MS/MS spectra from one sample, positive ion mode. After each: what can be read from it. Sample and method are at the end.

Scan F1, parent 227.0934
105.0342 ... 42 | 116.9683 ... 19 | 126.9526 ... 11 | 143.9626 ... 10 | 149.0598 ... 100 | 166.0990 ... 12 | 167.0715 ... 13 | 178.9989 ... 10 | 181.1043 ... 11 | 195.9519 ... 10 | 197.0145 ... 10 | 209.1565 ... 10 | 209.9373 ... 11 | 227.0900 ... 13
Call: Likely formula C11H14O5 ([M+H]+, ion C11H15O5+). This scan alone may not settle the call. (p = 0.77). Observed at 1.2 min.
Ranked candidates for C11H14O5 [M+H]+: Genipin, COC(=O)C1=COC(O)C2C(CO)=CCC12: 0.18; COC(=O)C1=COC(O)C2C(C=O)CCC12: 0.06; epoxyserinone B, COC1=CC(=O)C2(C)OC23CC(C)OC13O: 0.03; other: 0.73

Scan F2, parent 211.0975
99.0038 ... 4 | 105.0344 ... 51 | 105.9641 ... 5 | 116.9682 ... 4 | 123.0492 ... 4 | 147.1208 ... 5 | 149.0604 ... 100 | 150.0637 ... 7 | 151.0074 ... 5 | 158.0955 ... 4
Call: Likely 2-(2-Hydroxyethoxy)ethyl benzoate, O=C(OCCOCCO)c1ccccc1 (C11H14O4, [M+H]+). Likely class: Benzene and substituted derivatives. This scan alone may not settle the call. (p = 0.77). Observed at 1.2 min.
Ranked candidates for C11H14O4 [M+H]+: 2-(2-Hydroxyethoxy)ethyl benzoate, O=C(OCCOCCO)c1ccccc1: 0.77; other: 0.23

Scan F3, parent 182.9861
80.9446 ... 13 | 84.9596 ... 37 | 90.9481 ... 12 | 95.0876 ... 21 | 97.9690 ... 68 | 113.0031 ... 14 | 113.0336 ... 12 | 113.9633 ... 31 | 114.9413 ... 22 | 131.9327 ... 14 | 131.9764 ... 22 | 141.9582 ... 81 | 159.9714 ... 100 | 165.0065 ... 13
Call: Likely inorganic or metal-containing ion. (p = 0.65). Observed at 1.0 min.

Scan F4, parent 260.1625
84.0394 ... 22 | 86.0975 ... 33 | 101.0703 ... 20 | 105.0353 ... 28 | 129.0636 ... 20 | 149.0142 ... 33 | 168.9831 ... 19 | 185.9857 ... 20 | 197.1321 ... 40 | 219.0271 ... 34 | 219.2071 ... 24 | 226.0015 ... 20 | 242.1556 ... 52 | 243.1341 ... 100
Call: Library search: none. Formula: undetermined. Low-mass fragments fit 86.0975 C5H12N+. Possible markers: 86.0975 (leucine or isoleucine immonium). Observed at 1.3 min.

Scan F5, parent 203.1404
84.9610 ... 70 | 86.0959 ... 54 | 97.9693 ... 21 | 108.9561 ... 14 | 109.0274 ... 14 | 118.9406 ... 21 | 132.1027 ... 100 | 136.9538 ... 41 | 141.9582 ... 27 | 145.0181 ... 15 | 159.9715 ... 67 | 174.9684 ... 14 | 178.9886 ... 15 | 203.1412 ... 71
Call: Fragment formulas: 132.1027 C6H14NO2+, 86.0959 C5H12N+. Likely formula C9H18N2O3 ([M+H]+, ion C9H19N2O3+). Some main peaks are unassigned, so the spectrum may be mixed. Observed at 1.3 min.

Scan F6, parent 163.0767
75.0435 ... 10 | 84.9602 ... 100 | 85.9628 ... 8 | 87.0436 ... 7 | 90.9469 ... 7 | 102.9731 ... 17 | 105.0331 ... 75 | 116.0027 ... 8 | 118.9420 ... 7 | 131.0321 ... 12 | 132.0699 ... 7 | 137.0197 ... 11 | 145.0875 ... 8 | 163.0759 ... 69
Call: Main product ions: 105.0331 C7H5O+, 87.0436 C4H7O2+, 75.0435 C3H7O2+. Ion formula C10H11O2+; adduct and structure open. Observed at 1.3 min.

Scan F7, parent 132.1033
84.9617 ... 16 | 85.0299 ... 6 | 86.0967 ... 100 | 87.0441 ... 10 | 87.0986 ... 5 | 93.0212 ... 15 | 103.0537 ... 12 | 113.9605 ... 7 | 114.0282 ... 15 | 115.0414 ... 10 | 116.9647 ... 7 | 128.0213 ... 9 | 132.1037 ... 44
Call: Tentatively Leucine, CC(C)CC(N)C(=O)O or a related isomer (C6H13NO2, [M+H]+). Likely class: Carboxylic acids and derivatives. This scan alone may not settle the call. (p = 0.55). Observed at 1.2 min.
Ranked candidates for C6H13NO2 [M+H]+: Leucine, CC(C)CC(N)C(=O)O: 0.55; Isoleucine, CCC(C)C(N)C(=O)O: 0.05; other: 0.40

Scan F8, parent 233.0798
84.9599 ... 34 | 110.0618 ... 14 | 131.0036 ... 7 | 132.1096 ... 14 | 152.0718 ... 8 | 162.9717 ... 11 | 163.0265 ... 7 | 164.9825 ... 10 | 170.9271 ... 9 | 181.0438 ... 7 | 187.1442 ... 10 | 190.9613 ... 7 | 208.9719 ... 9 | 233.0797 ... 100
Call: Ion formula probably C11H14NaO4+. Another ion of the same compound would help confirm this. Observed at 1.3 min.

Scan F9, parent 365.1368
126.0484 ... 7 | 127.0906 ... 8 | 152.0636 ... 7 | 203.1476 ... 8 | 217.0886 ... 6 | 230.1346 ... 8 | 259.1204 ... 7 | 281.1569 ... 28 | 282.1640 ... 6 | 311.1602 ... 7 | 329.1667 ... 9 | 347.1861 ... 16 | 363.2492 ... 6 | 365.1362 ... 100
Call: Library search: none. Formula: undetermined. Observed at 1.3 min.

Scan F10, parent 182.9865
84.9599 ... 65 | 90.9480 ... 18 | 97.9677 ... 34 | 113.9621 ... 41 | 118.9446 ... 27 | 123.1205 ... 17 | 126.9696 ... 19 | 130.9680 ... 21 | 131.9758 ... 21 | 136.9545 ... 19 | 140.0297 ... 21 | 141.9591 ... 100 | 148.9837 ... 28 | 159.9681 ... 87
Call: Likely inorganic or metal-containing ion. (p = 0.65). Observed at 1.1 min.

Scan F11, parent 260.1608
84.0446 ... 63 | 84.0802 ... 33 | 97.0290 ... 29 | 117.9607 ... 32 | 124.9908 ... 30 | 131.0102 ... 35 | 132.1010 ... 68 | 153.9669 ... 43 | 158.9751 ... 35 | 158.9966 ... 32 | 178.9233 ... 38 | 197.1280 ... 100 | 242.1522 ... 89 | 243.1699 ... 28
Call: Peaks explained: 242.1522 C11H20N3O3+, 131.0102 C3H3N2O4+, 97.0290 C5H5O2+, 84.0802 C5H10N+, 84.0446 C4H6NO+. Ion formula probably C11H22N3O4+. Observed at 1.3 min.

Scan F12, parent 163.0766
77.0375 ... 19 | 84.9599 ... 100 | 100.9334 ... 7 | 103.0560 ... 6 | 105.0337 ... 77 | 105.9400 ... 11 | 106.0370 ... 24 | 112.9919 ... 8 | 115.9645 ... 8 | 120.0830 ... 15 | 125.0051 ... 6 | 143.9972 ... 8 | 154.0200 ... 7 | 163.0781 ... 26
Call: Ion formula C10H11O2+; adduct and structure open. Some main peaks are unassigned, so the spectrum may be mixed. Observed at 1.2 min.

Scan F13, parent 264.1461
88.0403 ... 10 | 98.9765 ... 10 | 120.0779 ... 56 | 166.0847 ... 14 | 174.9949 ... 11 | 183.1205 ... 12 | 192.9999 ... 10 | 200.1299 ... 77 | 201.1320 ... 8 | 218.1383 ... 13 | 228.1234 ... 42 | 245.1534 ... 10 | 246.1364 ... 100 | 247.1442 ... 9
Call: Likely formula C11H21NO6 ([M+H]+, ion C11H22NO6+). This scan alone may not settle the call. (p = 0.73). Observed at 1.1 min.

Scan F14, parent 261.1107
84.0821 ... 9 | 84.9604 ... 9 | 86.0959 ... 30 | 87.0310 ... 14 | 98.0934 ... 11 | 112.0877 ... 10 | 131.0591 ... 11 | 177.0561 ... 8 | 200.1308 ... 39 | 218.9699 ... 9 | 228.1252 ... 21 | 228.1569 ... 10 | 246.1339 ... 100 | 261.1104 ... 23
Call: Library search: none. Formula: undetermined. Low-mass fragments fit 84.0821 C5H10N+. Observed at 1.0 min.

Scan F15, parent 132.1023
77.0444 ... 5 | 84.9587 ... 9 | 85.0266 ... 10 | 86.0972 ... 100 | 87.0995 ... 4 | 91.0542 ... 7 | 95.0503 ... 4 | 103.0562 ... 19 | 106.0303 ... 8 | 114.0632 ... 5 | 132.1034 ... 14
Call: Tentatively Leucine, CC(C)CC(N)C(=O)O or a related isomer (C6H13NO2, [M+H]+). This scan alone may not settle the call. (p = 0.54). Observed at 1.1 min.
Ranked candidates for C6H13NO2 [M+H]+: Leucine, CC(C)CC(N)C(=O)O: 0.54; other: 0.46

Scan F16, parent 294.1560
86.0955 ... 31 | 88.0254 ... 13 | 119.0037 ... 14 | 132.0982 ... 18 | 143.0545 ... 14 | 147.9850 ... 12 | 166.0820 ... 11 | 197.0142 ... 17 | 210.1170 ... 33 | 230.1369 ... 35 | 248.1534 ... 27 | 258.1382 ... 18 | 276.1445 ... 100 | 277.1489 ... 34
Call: Ion formula C12H24NO7+; adduct and structure open. Observed at 1.1 min.

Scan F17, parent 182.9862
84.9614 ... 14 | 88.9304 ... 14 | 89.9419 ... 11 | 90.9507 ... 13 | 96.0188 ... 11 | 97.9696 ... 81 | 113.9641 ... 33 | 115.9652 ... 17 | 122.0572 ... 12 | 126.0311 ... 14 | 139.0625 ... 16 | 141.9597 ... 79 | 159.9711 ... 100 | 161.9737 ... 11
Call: Likely inorganic or metal-containing ion. (p = 0.65). Observed at 1.1 min.

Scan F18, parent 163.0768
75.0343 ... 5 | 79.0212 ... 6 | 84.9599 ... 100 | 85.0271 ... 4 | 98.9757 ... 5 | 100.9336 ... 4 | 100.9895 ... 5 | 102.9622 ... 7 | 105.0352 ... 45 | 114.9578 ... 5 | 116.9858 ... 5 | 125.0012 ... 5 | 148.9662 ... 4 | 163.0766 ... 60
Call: Ion formula C10H11O2+; adduct and structure open. This scan alone may not settle the call. Some main peaks are unassigned, so the spectrum may be mixed. Observed at 1.3 min.

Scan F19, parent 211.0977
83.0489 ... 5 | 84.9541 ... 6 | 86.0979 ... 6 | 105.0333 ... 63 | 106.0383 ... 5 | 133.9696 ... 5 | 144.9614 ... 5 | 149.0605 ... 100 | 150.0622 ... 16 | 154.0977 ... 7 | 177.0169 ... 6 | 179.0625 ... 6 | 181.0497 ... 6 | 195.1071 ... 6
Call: Likely 2-(2-Hydroxyethoxy)ethyl benzoate, O=C(OCCOCCO)c1ccccc1 (C11H14O4, [M+H]+). Likely class: Benzene and substituted derivatives. This scan alone may not settle the call. (p = 0.77). Observed at 1.2 min.
Ranked candidates for C11H14O4 [M+H]+: 2-(2-Hydroxyethoxy)ethyl benzoate, O=C(OCCOCCO)c1ccccc1: 0.77; other: 0.23

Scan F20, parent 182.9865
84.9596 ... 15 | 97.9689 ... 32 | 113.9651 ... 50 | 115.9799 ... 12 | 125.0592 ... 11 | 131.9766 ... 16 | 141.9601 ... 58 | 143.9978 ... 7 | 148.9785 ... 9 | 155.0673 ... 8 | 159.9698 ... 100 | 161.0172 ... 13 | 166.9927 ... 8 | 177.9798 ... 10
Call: Likely inorganic or metal-containing ion. (p = 0.80). Observed at 1.1 min.

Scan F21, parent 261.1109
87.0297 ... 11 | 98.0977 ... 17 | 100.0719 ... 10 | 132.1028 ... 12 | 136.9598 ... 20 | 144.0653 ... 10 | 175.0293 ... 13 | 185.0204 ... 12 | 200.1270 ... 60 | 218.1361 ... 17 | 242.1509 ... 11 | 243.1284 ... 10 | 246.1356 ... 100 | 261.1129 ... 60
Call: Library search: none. Formula: undetermined. Low-mass fragments fit 132.1028 C6H14NO2+, 98.0977 C6H12N+. Observed at 1.0 min.

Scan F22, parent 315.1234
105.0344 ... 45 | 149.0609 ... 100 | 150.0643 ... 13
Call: [M+H]+ of C18H18O5; best candidate, uncertain: Diethylene glycol dibenzoate, O=C(OCCOCCOC(=O)c1ccccc1)c1ccccc1. This scan alone may not settle the call. (p = 0.55). Observed at 1.2 min.
Ranked candidates for C18H18O5 [M+H]+: Diethylene glycol dibenzoate, O=C(OCCOCCOC(=O)c1ccccc1)c1ccccc1: 0.55; other: 0.45

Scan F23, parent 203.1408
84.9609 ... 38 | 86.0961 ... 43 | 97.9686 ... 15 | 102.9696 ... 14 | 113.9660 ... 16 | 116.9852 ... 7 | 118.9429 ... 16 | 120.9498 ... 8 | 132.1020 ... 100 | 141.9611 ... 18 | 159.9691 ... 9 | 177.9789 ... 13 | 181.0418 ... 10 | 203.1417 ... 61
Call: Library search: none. Formula: undetermined. Observed at 1.3 min.

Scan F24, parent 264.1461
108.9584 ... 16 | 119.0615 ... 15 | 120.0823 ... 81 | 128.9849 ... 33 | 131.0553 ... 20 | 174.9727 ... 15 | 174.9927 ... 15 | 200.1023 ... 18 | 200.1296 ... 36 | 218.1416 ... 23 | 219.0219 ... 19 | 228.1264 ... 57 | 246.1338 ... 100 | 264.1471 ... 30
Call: Ion formula C11H22NO6+; adduct and structure open. This scan alone may not settle the call. Observed at 1.1 min.

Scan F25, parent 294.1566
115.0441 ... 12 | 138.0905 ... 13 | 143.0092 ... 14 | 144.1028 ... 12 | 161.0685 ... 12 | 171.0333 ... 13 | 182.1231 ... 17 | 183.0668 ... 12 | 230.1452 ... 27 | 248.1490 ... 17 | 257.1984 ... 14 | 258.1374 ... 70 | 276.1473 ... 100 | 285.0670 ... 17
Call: Assigned ions: 248.1490 C11H22NO5+, 183.0668 C9H11O4+, 144.1028 C7H14NO2+. Ion formula probably C12H24NO7+. Observed at 1.1 min.

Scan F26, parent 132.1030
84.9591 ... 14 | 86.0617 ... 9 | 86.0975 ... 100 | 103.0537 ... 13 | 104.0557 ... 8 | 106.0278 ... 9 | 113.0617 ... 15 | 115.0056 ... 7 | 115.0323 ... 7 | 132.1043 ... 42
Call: Tentatively Leucine, CC(C)CC(N)C(=O)O or a related isomer (C6H13NO2, [M+H]+). Likely class: Carboxylic acids and derivatives. This scan alone may not settle the call. (p = 0.54). Observed at 1.1 min.
Ranked candidates for C6H13NO2 [M+H]+: Leucine, CC(C)CC(N)C(=O)O: 0.54; other: 0.46

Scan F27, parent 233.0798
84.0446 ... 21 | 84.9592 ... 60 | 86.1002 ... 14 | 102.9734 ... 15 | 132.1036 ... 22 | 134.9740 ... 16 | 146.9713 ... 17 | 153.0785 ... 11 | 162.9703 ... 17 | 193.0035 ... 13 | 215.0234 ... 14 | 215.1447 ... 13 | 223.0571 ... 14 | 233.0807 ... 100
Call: Ion formula C11H14NaO4+; adduct and structure open. Another ion of the same compound would help confirm this. Some main peaks are unassigned, so the spectrum may be mixed. Observed at 1.3 min.

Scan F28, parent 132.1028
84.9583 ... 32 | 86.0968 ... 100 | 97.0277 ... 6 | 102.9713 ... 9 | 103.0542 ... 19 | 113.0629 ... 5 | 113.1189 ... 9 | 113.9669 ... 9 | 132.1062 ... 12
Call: Likely formula C6H13NO2 ([M+H]+, ion C6H14NO2+). This scan alone may not settle the call. (p = 0.92). Observed at 1.1 min.
Ranked candidates for C6H13NO2 [M+H]+: Leucine, CC(C)CC(N)C(=O)O: 0.16; Isoleucine, CCC(C)C(N)C(=O)O: 0.04; other: 0.80

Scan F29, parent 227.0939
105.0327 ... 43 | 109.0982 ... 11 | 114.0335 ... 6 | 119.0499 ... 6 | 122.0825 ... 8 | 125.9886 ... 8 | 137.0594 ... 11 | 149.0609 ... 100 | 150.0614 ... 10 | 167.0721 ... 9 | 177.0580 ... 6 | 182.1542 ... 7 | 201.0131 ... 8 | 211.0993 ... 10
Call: Likely formula C11H14O5 ([M+H]+, ion C11H15O5+). This scan alone may not settle the call. (p = 0.77). Observed at 1.2 min.
Ranked candidates for C11H14O5 [M+H]+: Genipin, COC(=O)C1=COC(O)C2C(CO)=CCC12: 0.18; COC(=O)C1=COC(O)C2C(C=O)CCC12: 0.06; epoxyserinone B, COC1=CC(=O)C2(C)OC23CC(C)OC13O: 0.03; other: 0.73

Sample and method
Organism: Homo sapiens
Mass spectrometer: maXis
Treatment: antibiotic use within <1 month
Clinical group: vaginal birth
Material: stool
Extract: 90% EtOH
Study: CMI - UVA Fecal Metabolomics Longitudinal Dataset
Keywords: CMI, GNPS, Fecal, Metabolomics
MassIVE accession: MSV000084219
